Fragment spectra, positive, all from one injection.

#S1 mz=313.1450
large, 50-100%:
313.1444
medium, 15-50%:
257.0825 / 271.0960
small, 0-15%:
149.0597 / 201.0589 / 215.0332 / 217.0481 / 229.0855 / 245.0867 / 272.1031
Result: Likely formula C19H20O4 ([M+H]+, ion C19H21O4+). Eluted at 558 s.
Annotated peaks: 149.0597 = C9H9O2+; 215.0332 = C12H7O4+ loss of C7H14; 229.0855 = C14H13O3+ loss of C5H8O; 257.0825 = C15H13O4+ loss of C4H8; 271.0960 = C16H15O4+ loss of C3H6; 313.1444 = precursor
Possible structures for C19H20O4 [M+H]+ (probability): C=CC(C)(C)c1c2c(c(O)c3ccc(=O)oc13)C=CC(C)(C)O2 (12%); none of these (88%)

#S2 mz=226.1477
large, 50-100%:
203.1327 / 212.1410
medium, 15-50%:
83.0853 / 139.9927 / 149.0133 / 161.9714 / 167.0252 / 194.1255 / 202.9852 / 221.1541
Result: No confident formula. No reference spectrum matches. Eluted at 562 s.

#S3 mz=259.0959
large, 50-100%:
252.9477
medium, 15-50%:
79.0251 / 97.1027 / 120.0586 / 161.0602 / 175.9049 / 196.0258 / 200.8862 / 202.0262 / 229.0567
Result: Fragments with one fitting formula: 97.1027 C7H13+. No confident formula. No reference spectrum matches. Eluted at 567 s.

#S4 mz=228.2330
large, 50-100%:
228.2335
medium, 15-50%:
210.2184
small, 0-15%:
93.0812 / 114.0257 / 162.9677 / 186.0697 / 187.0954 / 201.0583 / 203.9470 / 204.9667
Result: Tentative composition C14H30NO+. This scan alone may not settle the call. Eluted at 569 s.

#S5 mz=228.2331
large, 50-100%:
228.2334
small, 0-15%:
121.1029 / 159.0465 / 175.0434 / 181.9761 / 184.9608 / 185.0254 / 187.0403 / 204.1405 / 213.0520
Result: Tentative composition C14H30NO+. This scan alone may not settle the call. Eluted at 570 s.

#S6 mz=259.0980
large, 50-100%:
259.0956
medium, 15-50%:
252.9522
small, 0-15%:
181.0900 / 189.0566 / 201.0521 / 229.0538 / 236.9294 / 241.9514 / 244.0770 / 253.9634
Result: Tentative composition C15H15O4+. Eluted at 570 s.

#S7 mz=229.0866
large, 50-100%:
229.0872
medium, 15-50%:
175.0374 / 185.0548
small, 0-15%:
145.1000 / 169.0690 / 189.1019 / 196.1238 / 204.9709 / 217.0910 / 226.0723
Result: Tentative composition C14H13O3+. Eluted at 572 s.

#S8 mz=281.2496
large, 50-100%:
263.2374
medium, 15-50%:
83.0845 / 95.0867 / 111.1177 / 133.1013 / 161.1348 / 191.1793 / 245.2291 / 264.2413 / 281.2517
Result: Tentatively the lipid FA 18:2 (C18H32O2, [M+H]+). Eluted at 573 s.
Annotated peaks: 83.0845 = C6H11+; 95.0867 = C7H11+; 111.1177 = C8H15+; 133.1013 = C10H13+; 191.1793 = C14H23+ loss of C4H10O2; 245.2291 = C18H29+ loss of 2 H2O; 263.2374 = C18H31O+ loss of H2O; 281.2517 = precursor

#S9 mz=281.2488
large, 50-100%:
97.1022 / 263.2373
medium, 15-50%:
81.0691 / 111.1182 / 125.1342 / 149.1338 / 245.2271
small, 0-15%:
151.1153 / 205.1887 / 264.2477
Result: Tentative composition C18H33O2+. This scan alone may not settle the call. Eluted at 574 s.
Annotated peaks: 81.0691 = C6H9+; 97.1022 = C7H13+; 111.1182 = C8H15+; 125.1342 = C9H17+; 149.1338 = C11H17+; 245.2271 = C18H29+ loss of 2 H2O; 263.2373 = C18H31O+ loss of H2O

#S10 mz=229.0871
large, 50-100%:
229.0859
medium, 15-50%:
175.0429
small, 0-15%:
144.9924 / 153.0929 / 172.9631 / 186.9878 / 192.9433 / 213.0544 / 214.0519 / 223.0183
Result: Ion formula C14H13O3+; adduct and structure open. This scan alone may not settle the call. Eluted at 575 s.

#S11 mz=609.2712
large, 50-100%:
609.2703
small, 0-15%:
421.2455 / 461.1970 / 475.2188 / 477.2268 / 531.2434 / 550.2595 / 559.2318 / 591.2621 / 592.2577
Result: Tentative composition C35H37N4O6+. This scan alone may not settle the call. Eluted at 578 s.
Annotated peaks: 475.2188 = C30H27N4O2+; 531.2434 = C33H31N4O3+ loss of C2H6O3; 559.2318 = C34H31N4O4+ loss of CH6O2; 591.2621 = C35H35N4O5+ loss of H2O; 609.2703 = precursor

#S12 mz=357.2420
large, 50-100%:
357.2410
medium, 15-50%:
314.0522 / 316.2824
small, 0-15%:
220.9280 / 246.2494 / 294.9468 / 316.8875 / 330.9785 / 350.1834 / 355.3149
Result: Ion formula C21H34NaO3+; adduct and structure open. Another ion of the same compound would help confirm this. Some main peaks are unassigned, so the spectrum may be mixed. Eluted at 582 s.

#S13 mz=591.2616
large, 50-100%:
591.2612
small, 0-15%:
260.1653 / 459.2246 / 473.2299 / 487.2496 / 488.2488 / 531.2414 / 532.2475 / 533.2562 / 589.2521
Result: Mass differences fit C2H4O2 to 531.2414. No confident formula. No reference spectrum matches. Eluted at 589 s.

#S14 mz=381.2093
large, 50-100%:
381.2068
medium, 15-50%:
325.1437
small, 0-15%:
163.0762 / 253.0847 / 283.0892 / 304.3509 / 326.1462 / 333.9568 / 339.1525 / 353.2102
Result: Ion formula C24H29O4+; adduct and structure open. This scan alone may not settle the call. Eluted at 590 s.

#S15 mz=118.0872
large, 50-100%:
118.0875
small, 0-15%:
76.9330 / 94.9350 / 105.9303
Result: Tentative composition C5H12NO2+. Eluted at 591 s.

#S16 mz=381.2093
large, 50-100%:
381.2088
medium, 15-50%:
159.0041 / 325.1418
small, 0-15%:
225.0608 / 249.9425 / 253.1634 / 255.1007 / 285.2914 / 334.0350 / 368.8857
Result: Tentative composition C24H29O4+. This scan alone may not settle the call. Some main peaks are unassigned, so the spectrum may be mixed. Eluted at 592 s.

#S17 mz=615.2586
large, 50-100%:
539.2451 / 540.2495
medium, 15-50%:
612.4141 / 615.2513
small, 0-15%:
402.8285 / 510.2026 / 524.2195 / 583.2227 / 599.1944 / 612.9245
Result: Tentative composition C34H40NaO9+. This scan alone may not settle the call. Eluted at 595 s.

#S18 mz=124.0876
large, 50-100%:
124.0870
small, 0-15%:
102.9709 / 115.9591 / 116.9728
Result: Tentative composition C6H10N3+. Eluted at 597 s.

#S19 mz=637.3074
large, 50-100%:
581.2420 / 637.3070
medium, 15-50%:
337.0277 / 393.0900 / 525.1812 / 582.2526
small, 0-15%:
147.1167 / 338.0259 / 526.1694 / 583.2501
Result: Tentative composition C33H51O8P2+. Eluted at 597 s.
Annotated peaks: 147.1167 = C11H15+; 393.0900 = C15H23O8P2+; 525.1812 = C25H35O8P2+; 581.2420 = C29H43O8P2+ loss of C4H8; 637.3070 = precursor
Possible structures for C33H50O8P2 [M+H]+ (probability): CC(C)(C)c1ccc(OP2(=O)OCC3(CO2)COP(=O)(Oc2ccc(C(C)(C)C)cc2C(C)(C)C)OC3)c(C(C)(C)C)c1 (47%); none of these (53%)

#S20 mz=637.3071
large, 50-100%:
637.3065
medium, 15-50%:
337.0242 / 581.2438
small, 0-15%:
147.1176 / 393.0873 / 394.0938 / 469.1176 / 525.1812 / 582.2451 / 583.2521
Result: Tentative composition C33H51O8P2+. Eluted at 598 s.
Annotated peaks: 147.1176 = C11H15+; 393.0873 = C15H23O8P2+; 469.1176 = C21H27O8P2+; 525.1812 = C25H35O8P2+; 581.2438 = C29H43O8P2+ loss of C4H8

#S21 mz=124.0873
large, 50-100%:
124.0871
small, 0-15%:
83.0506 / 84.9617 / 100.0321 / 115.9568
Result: Tentative composition C6H10N3+. Eluted at 598 s.

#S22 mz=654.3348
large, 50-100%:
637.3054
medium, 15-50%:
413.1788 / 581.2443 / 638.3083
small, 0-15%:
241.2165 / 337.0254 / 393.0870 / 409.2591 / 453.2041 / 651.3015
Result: Tentative composition C33H54NO8P2+. The call may need more than this one scan. Eluted at 599 s.
Annotated peaks: 241.2165 = C15H29O2+; 393.0870 = C15H23O8P2+; 581.2443 = C29H43O8P2+ loss of C4H11N; 637.3054 = C33H51O8P2+ loss of NH3

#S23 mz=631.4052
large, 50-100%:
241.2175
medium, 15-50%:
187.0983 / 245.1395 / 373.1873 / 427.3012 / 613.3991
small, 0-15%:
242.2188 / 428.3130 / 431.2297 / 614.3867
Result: Tentative composition C33H59O11+. Another ion of the same compound would help confirm this. Eluted at 600 s.
Annotated peaks: 187.0983 = C9H15O4+; 241.2175 = C15H29O2+; 245.1395 = C12H21O5+; 373.1873 = C18H29O8+; 431.2297 = C21H35O9+; 613.3991 = C33H57O10+ loss of H2O

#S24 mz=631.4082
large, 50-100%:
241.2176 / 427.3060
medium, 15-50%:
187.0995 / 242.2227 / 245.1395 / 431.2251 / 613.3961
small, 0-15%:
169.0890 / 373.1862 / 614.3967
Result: Likely formula C33H58O11 ([M+H]+, ion C33H59O11+). Another ion of the same compound would help confirm this. Eluted at 601 s.
Annotated peaks: 241.2176 = C15H29O2+; 245.1395 = C12H21O5+; 373.1862 = C18H29O8+; 427.3060 = C24H43O6+; 613.3961 = C33H57O10+ loss of H2O

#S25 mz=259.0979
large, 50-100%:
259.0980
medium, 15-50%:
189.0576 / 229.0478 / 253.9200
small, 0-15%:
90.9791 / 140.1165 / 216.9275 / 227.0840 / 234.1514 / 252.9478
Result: Ion formula C15H15O4+; adduct and structure open. This scan alone may not settle the call. Some main peaks are unassigned, so the spectrum may be mixed. Eluted at 601 s.

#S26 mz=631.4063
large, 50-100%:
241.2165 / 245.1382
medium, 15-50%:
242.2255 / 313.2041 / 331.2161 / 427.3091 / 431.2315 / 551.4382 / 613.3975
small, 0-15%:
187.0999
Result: Likely formula C33H58O11 ([M+H]+, ion C33H59O11+). Another ion of the same compound would help confirm this. Eluted at 602 s.
Annotated peaks: 241.2165 = C15H29O2+; 245.1382 = C12H21O5+; 313.2041 = C17H29O5+; 331.2161 = C17H31O6+; 427.3091 = C24H43O6+; 431.2315 = C21H35O9+; 613.3975 = C33H57O10+ loss of H2O

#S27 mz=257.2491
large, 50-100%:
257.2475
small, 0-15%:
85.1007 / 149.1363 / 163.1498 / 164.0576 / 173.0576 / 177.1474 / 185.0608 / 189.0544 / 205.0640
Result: Tentative composition C16H33O2+. Eluted at 603 s.

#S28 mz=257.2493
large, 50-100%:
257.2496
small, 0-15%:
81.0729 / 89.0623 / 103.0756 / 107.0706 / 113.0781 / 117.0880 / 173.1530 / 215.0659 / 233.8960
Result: Tentative composition C16H33O2+. Eluted at 604 s.

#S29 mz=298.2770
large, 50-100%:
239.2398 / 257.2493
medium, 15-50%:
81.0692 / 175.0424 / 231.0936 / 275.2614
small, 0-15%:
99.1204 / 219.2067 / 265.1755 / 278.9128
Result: Tentative composition C18H36NO2+. Eluted at 605 s.
Annotated peaks: 81.0692 = C6H9+; 239.2398 = C16H31O+ loss of C2H5NO; 257.2493 = C16H33O2+ loss of C2H3N

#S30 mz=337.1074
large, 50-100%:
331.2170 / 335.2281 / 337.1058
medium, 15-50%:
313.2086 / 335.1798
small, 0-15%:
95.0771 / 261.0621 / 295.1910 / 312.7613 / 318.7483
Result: Tentative composition C18H18NaO5+. This scan alone may not settle the call. Some main peaks are unassigned, so the spectrum may be mixed. Eluted at 605 s.

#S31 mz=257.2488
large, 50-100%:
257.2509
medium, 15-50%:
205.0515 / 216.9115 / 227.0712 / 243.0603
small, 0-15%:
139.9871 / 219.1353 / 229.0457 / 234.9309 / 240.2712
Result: Tentative composition C16H33O2+. Some main peaks are unassigned, so the spectrum may be mixed. Eluted at 605 s.

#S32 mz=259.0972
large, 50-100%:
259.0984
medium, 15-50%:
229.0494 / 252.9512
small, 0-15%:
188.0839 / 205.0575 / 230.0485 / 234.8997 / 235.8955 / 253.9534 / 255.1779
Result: Tentative composition C15H15O4+. This scan alone may not settle the call. Eluted at 610 s.

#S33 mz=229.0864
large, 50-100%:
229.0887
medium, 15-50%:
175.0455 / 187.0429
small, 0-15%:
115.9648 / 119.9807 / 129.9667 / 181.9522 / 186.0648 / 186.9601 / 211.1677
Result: Ion formula C14H13O3+; adduct and structure open. This scan alone may not settle the call. Eluted at 611 s.

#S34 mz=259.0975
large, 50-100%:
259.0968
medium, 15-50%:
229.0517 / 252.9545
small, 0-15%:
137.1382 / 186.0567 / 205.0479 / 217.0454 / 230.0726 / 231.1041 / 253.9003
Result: Ion formula C15H15O4+; adduct and structure open. This scan alone may not settle the call. Eluted at 611 s.

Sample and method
Organism or sample type: Citrus sinensis
Mass spectrometer: maXis 4G
Preparation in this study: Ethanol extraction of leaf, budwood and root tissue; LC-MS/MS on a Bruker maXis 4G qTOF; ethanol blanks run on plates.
Disease rating: 1
Genotype: rootstock Swingle
Setting: orchard grove
Strain: Hamlin scion
Health: Survivor
Material: Budwood
Extract: ethanol
Title: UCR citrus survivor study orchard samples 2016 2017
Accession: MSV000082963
